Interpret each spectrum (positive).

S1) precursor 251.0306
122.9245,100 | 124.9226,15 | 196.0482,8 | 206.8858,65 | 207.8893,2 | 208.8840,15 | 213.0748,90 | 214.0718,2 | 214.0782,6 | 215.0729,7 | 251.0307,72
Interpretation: Reads as inorganic or metal-containing ion. (p = 0.65).

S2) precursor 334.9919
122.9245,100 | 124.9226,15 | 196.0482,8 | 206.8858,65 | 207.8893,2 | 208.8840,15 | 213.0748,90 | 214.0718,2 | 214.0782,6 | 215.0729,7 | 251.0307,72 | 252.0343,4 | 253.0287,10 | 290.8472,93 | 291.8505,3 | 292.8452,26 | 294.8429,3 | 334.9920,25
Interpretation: Reads as inorganic or metal-containing ion. (p = 0.65).

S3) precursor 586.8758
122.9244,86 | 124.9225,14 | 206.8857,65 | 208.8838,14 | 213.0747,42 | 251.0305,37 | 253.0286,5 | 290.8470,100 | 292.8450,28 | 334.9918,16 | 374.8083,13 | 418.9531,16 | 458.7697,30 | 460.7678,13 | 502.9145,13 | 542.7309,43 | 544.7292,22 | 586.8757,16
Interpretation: Reads as inorganic or metal-containing ion. (p = 0.65).

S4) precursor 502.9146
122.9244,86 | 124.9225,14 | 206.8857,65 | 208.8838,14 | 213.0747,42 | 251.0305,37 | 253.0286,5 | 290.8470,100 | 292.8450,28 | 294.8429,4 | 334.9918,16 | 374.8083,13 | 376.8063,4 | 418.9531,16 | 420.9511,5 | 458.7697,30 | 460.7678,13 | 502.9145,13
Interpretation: Reads as inorganic or metal-containing ion. (p = 0.65).

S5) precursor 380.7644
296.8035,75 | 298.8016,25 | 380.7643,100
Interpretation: Reads as inorganic or metal-containing ion. A better scan would help confirm this. (p = 0.78).

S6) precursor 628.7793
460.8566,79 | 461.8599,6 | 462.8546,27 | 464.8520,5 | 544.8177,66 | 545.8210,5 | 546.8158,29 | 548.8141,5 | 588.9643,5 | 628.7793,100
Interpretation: Reads as inorganic or metal-containing ion. (p = 0.65).

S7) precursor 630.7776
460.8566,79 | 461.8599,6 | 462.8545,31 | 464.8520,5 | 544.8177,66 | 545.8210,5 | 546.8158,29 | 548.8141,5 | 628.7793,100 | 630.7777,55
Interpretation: Reads as inorganic or metal-containing ion. (p = 0.65).

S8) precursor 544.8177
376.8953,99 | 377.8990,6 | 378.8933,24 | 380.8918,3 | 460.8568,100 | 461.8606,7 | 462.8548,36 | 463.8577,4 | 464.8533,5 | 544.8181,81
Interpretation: Reads as inorganic or metal-containing ion. (p = 0.65).
